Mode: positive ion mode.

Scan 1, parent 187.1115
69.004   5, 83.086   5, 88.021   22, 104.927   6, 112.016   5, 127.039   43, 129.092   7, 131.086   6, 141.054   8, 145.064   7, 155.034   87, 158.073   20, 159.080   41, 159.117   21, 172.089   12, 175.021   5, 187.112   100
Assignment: Best ion formula, uncertain: C13H15O+. It comes off at 1.6 min.

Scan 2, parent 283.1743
89.060   100 = C4H9O2+ (*CCOCCO), 107.070   3, 133.086   41 = C6H13O3+ (*CCOCCOCCO), 134.089   1, 177.112   7 = C8H17O4+ (*CCOCCOCCOCCO), 225.110   1, 239.147   1, 265.141   4
Assignment: Likely Hexaethylene glycol, OCCOCCOCCOCCOCCOCCO (C12H26O7, [M+H]+). Class: Organooxygen compounds. (p = 0.83). It comes off at 1.7 min.
Structure candidates for C12H26O7 [M+H]+, most likely first: Hexaethylene glycol, OCCOCCOCCOCCOCCOCCO (83%); none of these (17%)

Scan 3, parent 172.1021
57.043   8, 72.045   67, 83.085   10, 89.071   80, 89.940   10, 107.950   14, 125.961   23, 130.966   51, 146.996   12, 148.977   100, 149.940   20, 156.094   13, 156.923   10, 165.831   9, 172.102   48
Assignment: Unknown. It comes off at 1.7 min.

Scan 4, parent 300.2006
57.927   14, 89.060   100 = C4H9O2+ (*CCOCCO), 109.038   16, 133.086   23 = C6H13O3+ (*CCOCCOCCO), 141.864   16, 251.125   30, 281.136   68, 283.174   40 = C12H27O7+
Assignment: Likely Hexaethylene glycol, OCCOCCOCCOCCOCCOCCO (C12H26O7, [M+NH4]+). Class: Organooxygen compounds. (p = 0.78). It comes off at 1.7 min.
Structure candidates for C12H26O7 [M+NH4]+, most likely first: Hexaethylene glycol, OCCOCCOCCOCCOCCOCCO (78%); none of these (22%)

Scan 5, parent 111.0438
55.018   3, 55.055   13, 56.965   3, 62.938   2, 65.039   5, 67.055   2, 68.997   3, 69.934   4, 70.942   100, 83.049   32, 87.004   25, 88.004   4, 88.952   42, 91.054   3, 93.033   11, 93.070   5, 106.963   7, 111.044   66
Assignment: C6H7O2+; most likely C6H6O2 as [M+H]+. No structure assigned. Some main peaks are unassigned, so the spectrum may be mixed. It comes off at 1.7 min.

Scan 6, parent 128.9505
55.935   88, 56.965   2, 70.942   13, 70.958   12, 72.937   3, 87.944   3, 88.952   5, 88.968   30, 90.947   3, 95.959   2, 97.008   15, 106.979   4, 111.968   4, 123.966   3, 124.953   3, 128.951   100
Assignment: Reads as inorganic or metal-containing ion. (p = 0.80). It comes off at 1.7 min.

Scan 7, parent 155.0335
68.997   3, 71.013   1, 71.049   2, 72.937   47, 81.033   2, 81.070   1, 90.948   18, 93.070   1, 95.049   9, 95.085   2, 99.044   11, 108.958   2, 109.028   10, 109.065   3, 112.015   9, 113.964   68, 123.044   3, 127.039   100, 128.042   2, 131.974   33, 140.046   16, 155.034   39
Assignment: C7H7O4+; most likely C7H6O4 as [M+H]+. No structure assigned. Some main peaks are unassigned, so the spectrum may be mixed. It comes off at 1.8 min.

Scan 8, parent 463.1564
73.087   6, 138.056   8, 205.047   100 = C9H10NaO4+, 221.068   8, 266.076   13 = C11H15NaO6+•, 392.838   8, 463.155   91 = C21H28NaO10+ precursor
Assignment: Best ion formula, uncertain: C21H28NaO10+. (p = 0.68). It comes off at 1.8 min.

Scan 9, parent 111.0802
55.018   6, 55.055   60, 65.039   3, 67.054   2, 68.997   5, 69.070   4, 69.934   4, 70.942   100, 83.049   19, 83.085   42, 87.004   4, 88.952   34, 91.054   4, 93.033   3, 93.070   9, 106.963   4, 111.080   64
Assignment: Ion formula C7H11O+; adduct and structure open. It comes off at 1.8 min.

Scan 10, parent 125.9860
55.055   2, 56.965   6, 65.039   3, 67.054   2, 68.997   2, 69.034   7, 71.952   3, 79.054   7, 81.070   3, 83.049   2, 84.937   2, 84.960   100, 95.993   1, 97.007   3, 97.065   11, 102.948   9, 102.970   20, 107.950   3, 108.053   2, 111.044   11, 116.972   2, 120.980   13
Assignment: Reads as inorganic or metal-containing ion. (p = 0.80). It comes off at 1.9 min.

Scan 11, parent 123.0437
53.039   3 = C4H5+, 55.018   1 = C3H3O+, 55.055   1, 55.935   1, 67.055   14 = C5H7+, 72.937   12, 73.004   1, 77.039   3 = C6H5+, 79.054   4 = C6H7+, 81.034   1 = C5H5O+, 81.070   9, 90.947   5, 93.070   1, 95.049   21 = C6H7O+, 95.085   12, 97.008   5, 105.033   6 = C7H5O+, 105.070   1, 108.959   1, 111.019   1, 113.963   1, 123.044   100 = C7H7O2+ precursor
Assignment: C7H7O2+; most likely C7H6O2 as [M+H]+. No structure assigned. (p = 0.71). It comes off at 1.9 min.

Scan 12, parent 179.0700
58.066   6, 74.884   2, 91.054   11 = C7H7+, 95.049   4, 105.070   4 = C8H9+, 109.065   4, 119.049   47 = C8H7O+, 119.085   10, 121.065   3, 123.044   5 = C7H7O2+, 133.065   2, 133.101   14, 137.096   5, 147.044   100 = C9H7O2+, 148.047   3, 160.075   4, 161.096   4, 173.014   2, 179.071   19 = C10H11O3+ precursor
Assignment: [M+H]+ of C10H10O3; best candidate, uncertain: Methyl 4-hydroxycinnamate, COC(=O)C=Cc1ccc(O)cc1. Class: Cinnamic acids and derivatives. (p = 0.65). It comes off at 1.9 min.
Structure candidates for C10H10O3 [M+H]+, most likely first: Methyl 4-hydroxycinnamate, COC(=O)C=Cc1ccc(O)cc1 (65%); methyl (2E)-3-(3-hydroxyphenyl)acrylate, COC(=O)C=Cc1cccc(O)c1 (4%); none of these (31%)

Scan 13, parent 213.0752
80.004   6, 88.075   11, 94.069   5, 98.060   38, 107.049   46 = C7H7O+, 116.070   60, 123.044   11 = C7H7O2+, 125.059   10 = C7H9O2+, 135.043   7 = C8H7O2+ methylenedioxybenzyl or methoxybenzoyl, 140.047   95 = C7H8O3+•, 151.039   8 = C8H7O3+, 155.070   100 = C8H11O3+ (*c1cc(OC)c(O)c(OC)c1), 163.039   83 = C9H7O3+, 165.055   8 = C9H9O3+, 167.070   25 = C9H11O3+, 168.080   12, 195.065   10 = C10H11O4+, 213.075   9 = C10H13O5+ precursor
Assignment: Likely Danielone, COc1cc(C(=O)CO)cc(OC)c1O (C10H12O5, [M+H]+). Class: Organooxygen compounds. (p = 0.73). It comes off at 2.0 min.
Structure candidates for C10H12O5 [M+H]+, most likely first: Danielone, COc1cc(C(=O)CO)cc(OC)c1O (73%); none of these (27%)

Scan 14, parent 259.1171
55.018   5 = C3H3O+, 57.034   7 = C3H5O+, 93.070   31 = C7H9+, 111.080   20 = C7H11O+, 121.065   24 = C8H9O+, 139.075   100 = C8H11O2+, 167.069   39 = C9H11O3+, 259.116   25 = C12H19O6+ precursor
Assignment: C12H19O6+; most likely C12H18O6 as [M+H]+. No structure assigned. (p = 0.71). It comes off at 2.0 min.

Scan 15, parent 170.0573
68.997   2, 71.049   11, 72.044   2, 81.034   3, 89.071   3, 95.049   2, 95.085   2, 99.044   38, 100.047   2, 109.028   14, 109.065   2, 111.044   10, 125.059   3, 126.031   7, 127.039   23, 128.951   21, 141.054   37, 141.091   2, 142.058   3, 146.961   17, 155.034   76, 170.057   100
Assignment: By mass alone: 155.034 C7H7O4+, 141.054 C7H9O3+, 127.039 C6H7O3+, 111.044 C6H7O2+, 109.028 C6H5O2+, 99.044 C5H7O2+, 71.049 C4H7O+. It comes off at 2.0 min.

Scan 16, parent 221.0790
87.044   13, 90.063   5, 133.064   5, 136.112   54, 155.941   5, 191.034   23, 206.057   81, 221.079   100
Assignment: By mass alone: 87.044 C4H7O2+. It comes off at 2.1 min.

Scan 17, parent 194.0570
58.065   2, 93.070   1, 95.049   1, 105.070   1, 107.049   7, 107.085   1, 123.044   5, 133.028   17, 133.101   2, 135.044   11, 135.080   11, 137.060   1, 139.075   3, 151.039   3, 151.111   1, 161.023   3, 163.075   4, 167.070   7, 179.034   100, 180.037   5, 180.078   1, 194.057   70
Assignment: Probably not a sample metabolite as such: calcium adduct ion, CaC4H14N2O4+. (p = 0.63). It comes off at 2.2 min.

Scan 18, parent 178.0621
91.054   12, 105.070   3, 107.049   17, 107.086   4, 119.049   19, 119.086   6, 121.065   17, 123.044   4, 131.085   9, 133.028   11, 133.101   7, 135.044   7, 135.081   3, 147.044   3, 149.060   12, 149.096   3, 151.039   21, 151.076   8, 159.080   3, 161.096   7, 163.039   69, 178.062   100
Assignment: By mass alone: 123.044 C7H7O2+, 121.065 C8H9O+, 107.086 C8H11+, 107.049 C7H7O+. It comes off at 2.2 min.

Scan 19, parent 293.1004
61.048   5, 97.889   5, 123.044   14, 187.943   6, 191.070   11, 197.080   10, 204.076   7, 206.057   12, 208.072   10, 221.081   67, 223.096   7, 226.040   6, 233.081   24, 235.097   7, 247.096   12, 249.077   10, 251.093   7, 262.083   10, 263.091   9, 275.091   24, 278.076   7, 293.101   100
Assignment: Candidate ion formulas, none certain: C15H17O6+ (score 0.88, explains 68%). The first would be C15H16O6 as [M+H]+. Under C15H17O6+: main product ions: 275.091 C15H15O5+, 263.091 C14H15O5+, 247.096 C14H15O4+, 235.097 C13H15O4+, 233.081 C13H13O4+, 223.096 C12H15O4+, 221.081 C12H13O4+, 197.080 C10H13O4+, 191.070 C11H11O3+, 123.044 C7H7O2+. Precursor loses H2O to 275.091, CH2O to 263.091, CH2O2 to 247.096, C2H4O2 to 233.081. It comes off at 2.2 min.

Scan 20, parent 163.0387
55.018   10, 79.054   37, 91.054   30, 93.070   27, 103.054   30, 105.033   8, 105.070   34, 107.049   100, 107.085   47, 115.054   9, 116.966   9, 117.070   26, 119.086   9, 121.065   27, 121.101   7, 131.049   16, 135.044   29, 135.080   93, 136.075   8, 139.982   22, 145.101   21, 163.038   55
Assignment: Ion formula C9H7O3+; adduct and structure open. It comes off at 2.2 min.

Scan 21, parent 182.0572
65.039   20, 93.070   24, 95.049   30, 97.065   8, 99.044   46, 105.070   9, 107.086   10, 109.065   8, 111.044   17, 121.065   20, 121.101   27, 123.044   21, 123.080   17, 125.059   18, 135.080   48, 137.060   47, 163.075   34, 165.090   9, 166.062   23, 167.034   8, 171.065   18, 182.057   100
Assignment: By mass alone: 137.060 C8H9O2+, 125.059 C7H9O2+, 123.044 C7H7O2+, 121.065 C8H9O+, 111.044 C6H7O2+, 109.065 C7H9O+, 105.070 C8H9+, 99.044 C5H7O2+, 65.039 C5H5+. It comes off at 2.2 min.

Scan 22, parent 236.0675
50.073   5, 86.096   30, 123.044   8 = C7H7O2+, 153.995   9, 175.038   8, 175.076   10, 177.091   8, 191.107   8, 193.050   10 = C11H8NNaO+•, 196.897   7, 203.034   9, 204.078   14, 207.100   10, 221.045   100 = C12H8NNaO2+•, 226.250   8, 234.159   9, 236.068   84 = C13H11NNaO2+ precursor
Assignment: Best ion formula, uncertain: C13H11NNaO2+. This ion alone may not settle the call. (p = 0.73). It comes off at 2.2 min.

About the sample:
Species: Homo sapiens
Mass spectrometer: Q Exactive
This injection: extract: ethanol-water (9:1); treatment: baseline (normal sleep); time: visit 1; material: stool; method: C18 reverse phase, positive mode, Q Exactive
Study: ONR Primary - Stool
Tags: metabolomics, GNPS, Humans, Sleep
